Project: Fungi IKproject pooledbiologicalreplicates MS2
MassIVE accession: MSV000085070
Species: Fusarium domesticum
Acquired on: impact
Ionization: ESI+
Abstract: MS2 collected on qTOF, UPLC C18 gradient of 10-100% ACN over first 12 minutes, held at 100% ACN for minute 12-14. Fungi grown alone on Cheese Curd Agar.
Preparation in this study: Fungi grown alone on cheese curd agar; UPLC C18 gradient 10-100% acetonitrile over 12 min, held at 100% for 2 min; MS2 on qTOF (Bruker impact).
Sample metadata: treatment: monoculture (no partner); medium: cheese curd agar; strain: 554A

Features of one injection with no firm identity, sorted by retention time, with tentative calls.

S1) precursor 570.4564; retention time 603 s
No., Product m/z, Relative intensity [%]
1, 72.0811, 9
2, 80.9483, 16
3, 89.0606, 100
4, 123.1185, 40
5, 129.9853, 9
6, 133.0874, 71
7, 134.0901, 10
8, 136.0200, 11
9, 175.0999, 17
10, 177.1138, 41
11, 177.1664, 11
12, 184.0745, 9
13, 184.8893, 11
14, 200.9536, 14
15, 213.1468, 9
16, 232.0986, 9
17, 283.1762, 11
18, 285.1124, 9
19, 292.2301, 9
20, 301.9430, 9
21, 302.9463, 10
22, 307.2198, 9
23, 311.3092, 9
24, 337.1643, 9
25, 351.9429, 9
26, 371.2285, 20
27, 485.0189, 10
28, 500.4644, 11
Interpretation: Fragments with one fitting formula: 123.1185 C9H15+, 89.0606 C4H9O2+, 72.0811 C4H10N+. Possible markers: 89.0606 (polyethylene glycol unit). No confident formula. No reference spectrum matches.

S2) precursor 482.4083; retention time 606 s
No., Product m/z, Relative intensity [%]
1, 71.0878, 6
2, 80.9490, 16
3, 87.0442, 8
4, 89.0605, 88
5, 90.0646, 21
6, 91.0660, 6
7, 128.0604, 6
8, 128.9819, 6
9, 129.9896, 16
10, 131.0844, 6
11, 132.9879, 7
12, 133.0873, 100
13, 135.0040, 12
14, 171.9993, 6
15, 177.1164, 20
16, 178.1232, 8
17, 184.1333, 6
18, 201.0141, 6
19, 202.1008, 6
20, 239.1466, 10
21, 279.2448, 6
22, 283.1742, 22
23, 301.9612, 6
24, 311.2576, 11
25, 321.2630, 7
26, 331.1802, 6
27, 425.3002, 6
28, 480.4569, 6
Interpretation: Ion formula probably C25H56NO7+. This spectrum alone may not be enough to confirm it. (p = 0.53).
Candidates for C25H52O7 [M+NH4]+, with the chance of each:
  CCCCCCCCCCCCCOCCOCCOCCOCCOCCOCCO: 0.11
  none of these: 0.89
Fragment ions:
  87.0442 C4H7O2+
  177.1164 C11H15NO+•
  178.1232 C11H16NO+
  184.1333 C10H18NO2+
  283.1742 C12H27O7+
  321.2630 C17H37O5+

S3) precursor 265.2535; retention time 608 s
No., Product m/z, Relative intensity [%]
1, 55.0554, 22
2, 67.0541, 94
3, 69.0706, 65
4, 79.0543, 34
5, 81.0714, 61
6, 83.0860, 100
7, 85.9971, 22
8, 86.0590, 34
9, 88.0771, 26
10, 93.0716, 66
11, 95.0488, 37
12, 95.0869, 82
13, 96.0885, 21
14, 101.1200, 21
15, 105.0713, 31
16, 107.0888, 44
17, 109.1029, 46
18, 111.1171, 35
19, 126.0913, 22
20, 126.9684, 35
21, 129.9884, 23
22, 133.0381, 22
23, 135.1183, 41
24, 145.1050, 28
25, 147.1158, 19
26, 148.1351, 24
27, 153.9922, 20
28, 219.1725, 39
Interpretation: Fragments with one fitting formula: 135.1183 C10H15+, 111.1171 C8H15+, 95.0869 C7H11+, 83.0860 C6H11+, 81.0714 C6H9+, 79.0543 C6H7+, 69.0706 C5H9+, 67.0541 C5H7+, 55.0554 C4H7+. No confident formula. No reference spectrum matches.

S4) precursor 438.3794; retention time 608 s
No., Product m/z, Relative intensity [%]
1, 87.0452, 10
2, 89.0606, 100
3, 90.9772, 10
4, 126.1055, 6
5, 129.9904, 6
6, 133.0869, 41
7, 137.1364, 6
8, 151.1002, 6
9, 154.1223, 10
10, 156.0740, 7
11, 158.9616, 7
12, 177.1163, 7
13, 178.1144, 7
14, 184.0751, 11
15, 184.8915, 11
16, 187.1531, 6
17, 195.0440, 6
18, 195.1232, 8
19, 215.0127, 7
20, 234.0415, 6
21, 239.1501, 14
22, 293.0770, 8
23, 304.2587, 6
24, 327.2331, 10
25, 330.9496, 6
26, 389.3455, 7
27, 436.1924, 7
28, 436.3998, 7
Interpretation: Fragments with one fitting formula: 89.0606 C4H9O2+, 87.0452 C4H7O2+. Possible markers: 89.0606 (polyethylene glycol unit). No confident formula. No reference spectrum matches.

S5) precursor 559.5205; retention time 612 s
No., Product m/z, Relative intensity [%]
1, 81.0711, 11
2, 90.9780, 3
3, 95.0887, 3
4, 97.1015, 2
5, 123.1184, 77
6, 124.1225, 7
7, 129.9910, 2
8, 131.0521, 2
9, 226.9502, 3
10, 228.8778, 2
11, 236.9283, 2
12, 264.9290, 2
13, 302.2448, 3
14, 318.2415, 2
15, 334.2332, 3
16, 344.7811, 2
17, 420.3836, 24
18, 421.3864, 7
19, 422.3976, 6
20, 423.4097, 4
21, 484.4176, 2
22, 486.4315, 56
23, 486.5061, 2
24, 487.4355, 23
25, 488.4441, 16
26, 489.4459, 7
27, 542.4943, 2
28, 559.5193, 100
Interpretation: Ranked ion formulas (unconfirmed): C36H67N2O2+ 0.90. If right, neutral C36H66N2O2, [M+H]+. Under C36H67N2O2+: fragments: 486.4315 C32H56NO2+, 422.3976 C27H52NO2+, 420.3836 C27H50NO2+, 123.1184 C9H15+, 81.0711 C6H9+. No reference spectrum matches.

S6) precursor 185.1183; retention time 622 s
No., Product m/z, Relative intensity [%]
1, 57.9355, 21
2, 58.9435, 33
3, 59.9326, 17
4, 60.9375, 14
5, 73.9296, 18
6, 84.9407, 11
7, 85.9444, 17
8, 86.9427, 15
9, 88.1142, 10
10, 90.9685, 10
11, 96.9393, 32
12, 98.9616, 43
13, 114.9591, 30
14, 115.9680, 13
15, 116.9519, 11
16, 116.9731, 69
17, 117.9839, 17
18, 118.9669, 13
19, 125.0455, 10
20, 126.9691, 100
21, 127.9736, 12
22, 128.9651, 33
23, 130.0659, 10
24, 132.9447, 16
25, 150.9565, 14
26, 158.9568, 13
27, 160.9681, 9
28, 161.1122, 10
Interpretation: No confident formula. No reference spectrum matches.

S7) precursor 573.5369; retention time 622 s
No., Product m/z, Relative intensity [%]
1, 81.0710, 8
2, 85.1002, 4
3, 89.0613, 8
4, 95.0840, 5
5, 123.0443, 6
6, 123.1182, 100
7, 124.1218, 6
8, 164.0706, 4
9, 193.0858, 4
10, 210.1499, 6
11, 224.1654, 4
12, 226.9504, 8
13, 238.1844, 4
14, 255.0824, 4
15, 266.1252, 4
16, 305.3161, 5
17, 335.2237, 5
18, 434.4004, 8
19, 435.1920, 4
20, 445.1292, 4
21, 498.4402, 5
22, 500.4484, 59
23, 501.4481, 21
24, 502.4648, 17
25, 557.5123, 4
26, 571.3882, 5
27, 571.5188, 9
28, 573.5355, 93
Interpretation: Ranked ion formulas (unconfirmed): C37H69N2O2+ 0.64. If right, neutral C37H68N2O2, [M+H]+. Under C37H69N2O2+: peaks explained: 502.4648 C33H60NO2+, 500.4484 C33H58NO2+, 434.4004 C28H52NO2+, 224.1654 C13H22NO2+, 210.1499 C12H20NO2+, 164.0706 C9H10NO2+, 123.1182 C9H15+, 123.0443 C7H7O2+, 81.0710 C6H9+. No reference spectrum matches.

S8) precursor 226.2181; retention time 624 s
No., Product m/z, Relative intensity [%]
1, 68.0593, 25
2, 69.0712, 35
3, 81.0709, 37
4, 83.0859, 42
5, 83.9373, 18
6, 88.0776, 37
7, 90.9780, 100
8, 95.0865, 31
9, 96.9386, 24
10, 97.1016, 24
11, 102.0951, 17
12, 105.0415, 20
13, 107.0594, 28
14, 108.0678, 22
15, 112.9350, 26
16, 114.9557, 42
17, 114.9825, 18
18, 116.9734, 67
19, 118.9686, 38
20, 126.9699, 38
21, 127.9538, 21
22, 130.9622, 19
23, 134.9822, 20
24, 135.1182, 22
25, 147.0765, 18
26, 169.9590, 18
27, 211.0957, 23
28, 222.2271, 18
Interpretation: Ion formula probably C14H28NO+. This spectrum alone may not be enough to confirm it. Much of the strong signal is not assigned to this ion.

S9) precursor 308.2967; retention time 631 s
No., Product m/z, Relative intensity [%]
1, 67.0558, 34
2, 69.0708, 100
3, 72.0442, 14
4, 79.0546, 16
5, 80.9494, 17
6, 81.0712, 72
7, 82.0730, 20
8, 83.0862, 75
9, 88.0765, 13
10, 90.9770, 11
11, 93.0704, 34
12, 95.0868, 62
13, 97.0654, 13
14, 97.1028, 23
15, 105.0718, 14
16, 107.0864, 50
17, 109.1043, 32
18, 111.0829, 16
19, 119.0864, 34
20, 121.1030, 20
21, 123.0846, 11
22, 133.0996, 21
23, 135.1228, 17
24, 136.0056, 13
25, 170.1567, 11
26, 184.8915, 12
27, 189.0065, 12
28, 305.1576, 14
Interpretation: Ion formula probably C20H38NO+. This spectrum alone may not be enough to confirm it. (p = 0.69).
Fragment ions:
  69.0708 C5H9+
  72.0442 C3H6NO+
  79.0546 C6H7+
  81.0712 C6H9+
  83.0862 C6H11+
  88.0765 C4H10NO+
  93.0704 C7H9+
  95.0868 C7H11+
  97.0654 C6H9O+
  107.0864 C8H11+
  119.0864 C9H11+

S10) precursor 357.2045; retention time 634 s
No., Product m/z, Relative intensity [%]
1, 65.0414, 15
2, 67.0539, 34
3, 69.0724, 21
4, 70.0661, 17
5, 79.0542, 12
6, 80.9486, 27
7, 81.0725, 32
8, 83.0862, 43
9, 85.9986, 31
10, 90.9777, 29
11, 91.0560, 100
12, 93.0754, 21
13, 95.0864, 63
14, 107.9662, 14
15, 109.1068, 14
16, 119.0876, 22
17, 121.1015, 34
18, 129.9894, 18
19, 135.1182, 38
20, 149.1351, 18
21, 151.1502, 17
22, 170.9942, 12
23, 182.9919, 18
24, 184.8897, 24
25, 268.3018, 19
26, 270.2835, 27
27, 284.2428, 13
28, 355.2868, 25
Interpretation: Fragments with one fitting formula: 135.1182 C10H15+, 121.1015 C9H13+, 95.0864 C7H11+, 83.0862 C6H11+, 79.0542 C6H7+, 70.0661 C4H8N+. Possible markers: 70.0661 (proline immonium). No confident formula. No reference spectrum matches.

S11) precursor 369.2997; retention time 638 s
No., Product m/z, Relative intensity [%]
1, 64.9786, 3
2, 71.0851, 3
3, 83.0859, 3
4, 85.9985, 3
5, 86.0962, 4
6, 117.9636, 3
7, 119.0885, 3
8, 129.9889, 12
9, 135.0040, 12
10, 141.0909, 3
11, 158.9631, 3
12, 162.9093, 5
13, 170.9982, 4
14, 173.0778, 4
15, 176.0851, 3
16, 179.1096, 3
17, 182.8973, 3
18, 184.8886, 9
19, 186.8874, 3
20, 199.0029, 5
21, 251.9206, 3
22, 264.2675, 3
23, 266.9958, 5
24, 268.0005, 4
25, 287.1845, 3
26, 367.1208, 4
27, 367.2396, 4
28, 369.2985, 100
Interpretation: Fragments with one fitting formula: 86.0962 C5H12N+, 83.0859 C6H11+, 71.0851 C5H11+. Possible markers: 86.0962 (leucine or isoleucine immonium). No confident formula. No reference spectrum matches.

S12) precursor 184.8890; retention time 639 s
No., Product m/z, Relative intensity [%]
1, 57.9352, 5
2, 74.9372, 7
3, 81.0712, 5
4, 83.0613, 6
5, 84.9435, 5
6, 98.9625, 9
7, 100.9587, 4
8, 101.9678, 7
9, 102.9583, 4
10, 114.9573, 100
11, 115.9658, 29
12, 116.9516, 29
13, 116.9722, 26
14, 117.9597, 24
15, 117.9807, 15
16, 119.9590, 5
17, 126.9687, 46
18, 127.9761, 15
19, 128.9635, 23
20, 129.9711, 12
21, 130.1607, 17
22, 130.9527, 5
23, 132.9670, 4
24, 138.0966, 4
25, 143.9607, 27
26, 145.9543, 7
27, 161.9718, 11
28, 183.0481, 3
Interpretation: No confident formula. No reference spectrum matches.

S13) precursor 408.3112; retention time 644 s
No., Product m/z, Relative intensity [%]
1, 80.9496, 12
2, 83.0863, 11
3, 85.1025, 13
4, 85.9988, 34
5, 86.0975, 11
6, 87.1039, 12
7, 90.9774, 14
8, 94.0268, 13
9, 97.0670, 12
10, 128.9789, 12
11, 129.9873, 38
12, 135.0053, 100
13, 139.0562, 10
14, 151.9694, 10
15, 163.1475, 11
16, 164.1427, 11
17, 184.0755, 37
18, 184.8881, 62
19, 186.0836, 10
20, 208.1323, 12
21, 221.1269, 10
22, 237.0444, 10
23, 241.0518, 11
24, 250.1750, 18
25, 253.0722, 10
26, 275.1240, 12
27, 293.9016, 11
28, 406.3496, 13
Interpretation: Fragments with one fitting formula: 86.0975 C5H12N+, 85.1025 C6H13+, 83.0863 C6H11+. No confident formula. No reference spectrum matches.

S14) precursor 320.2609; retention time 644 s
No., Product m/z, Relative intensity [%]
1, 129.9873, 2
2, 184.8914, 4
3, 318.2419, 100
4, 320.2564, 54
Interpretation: Ranked ion formulas (unconfirmed): C20H34NO2+ 0.36. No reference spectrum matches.

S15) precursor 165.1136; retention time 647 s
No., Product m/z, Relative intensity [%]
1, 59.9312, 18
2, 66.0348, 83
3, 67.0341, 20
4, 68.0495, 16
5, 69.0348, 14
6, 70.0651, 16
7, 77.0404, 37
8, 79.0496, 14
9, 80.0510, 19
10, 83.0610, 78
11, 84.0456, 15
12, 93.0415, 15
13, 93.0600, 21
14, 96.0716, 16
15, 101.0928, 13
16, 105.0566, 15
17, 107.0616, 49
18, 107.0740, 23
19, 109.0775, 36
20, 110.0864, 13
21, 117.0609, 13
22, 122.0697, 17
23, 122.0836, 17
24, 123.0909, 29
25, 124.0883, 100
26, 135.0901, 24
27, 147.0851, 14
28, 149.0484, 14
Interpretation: Ion formula probably C8H13N4+. (p = 0.86).
Fragment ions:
  66.0348 C4H4N+ (C4H9N3 lost)
  68.0495 C4H6N+ (C4H7N3 lost)
  70.0651 C4H8N+ (C4H5N3 lost)
  80.0510 C5H6N+ (C3H7N3 lost)
  83.0610 C4H7N2+ (C4H6N2 lost)
  105.0566 C7H7N+•
  107.0616 C6H7N2+ (C2H6N2 lost)
  107.0740 C7H9N+•
  109.0775 C6H9N2+ (C2H4N2 lost)
  122.0836 C7H10N2+•
  123.0909 C7H11N2+ (CH2N2 lost)
  124.0883 C6H10N3+ (C2H3N lost)

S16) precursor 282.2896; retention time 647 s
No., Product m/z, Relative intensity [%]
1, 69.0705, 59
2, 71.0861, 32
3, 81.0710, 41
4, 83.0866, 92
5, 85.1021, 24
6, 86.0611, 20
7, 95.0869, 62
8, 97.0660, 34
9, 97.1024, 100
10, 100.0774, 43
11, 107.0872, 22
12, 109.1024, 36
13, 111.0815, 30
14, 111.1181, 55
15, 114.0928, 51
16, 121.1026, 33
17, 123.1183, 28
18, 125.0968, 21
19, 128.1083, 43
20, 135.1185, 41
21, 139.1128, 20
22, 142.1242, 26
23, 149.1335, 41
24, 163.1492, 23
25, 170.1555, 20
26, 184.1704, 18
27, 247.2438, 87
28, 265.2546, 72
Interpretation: Fragments with one fitting formula: 123.1183 C9H15+, 111.1181 C8H15+, 109.1024 C8H13+, 97.1024 C7H13+, 95.0869 C7H11+, 85.1021 C6H13+, 83.0866 C6H11+, 81.0710 C6H9+, 71.0861 C5H11+, 69.0705 C5H9+. No confident formula. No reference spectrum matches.

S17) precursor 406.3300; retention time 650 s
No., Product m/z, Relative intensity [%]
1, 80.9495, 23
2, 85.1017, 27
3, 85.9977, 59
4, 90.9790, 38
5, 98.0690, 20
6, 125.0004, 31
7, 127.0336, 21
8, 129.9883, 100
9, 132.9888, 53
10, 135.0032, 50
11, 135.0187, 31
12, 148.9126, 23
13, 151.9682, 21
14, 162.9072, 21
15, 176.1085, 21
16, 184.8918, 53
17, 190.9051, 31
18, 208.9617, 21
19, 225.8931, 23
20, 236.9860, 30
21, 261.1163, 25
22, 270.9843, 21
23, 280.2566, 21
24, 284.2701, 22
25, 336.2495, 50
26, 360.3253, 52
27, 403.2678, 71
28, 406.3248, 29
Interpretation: Precursor loses CH2O2 to 360.3253. Fragments with one fitting formula: 85.1017 C6H13+. No confident formula. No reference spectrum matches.

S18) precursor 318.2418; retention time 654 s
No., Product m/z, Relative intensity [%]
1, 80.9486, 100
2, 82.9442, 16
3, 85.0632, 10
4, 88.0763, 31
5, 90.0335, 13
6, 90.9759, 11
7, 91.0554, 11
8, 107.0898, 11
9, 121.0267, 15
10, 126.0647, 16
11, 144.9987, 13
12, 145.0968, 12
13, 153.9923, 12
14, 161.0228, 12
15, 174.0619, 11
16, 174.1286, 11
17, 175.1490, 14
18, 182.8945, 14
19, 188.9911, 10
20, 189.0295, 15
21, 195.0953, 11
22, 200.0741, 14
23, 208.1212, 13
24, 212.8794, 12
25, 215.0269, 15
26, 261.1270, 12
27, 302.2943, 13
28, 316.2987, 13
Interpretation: Ion formula probably C20H32NO2+. This scan alone may not settle the call. Much of the strong signal is not assigned to this ion.

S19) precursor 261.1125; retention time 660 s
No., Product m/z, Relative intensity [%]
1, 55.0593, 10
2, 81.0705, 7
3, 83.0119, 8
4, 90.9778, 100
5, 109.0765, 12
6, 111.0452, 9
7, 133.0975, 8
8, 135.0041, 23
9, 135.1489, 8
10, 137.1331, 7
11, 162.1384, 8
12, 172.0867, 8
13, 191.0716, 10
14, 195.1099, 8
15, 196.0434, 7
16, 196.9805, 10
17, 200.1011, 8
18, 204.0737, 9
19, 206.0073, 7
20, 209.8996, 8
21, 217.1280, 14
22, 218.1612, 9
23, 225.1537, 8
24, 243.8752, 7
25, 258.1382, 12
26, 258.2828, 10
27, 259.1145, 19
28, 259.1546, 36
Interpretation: Fragments with one fitting formula: 111.0452 C6H7O2+, 109.0765 C6H9N2+, 81.0705 C6H9+. No confident formula. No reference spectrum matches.
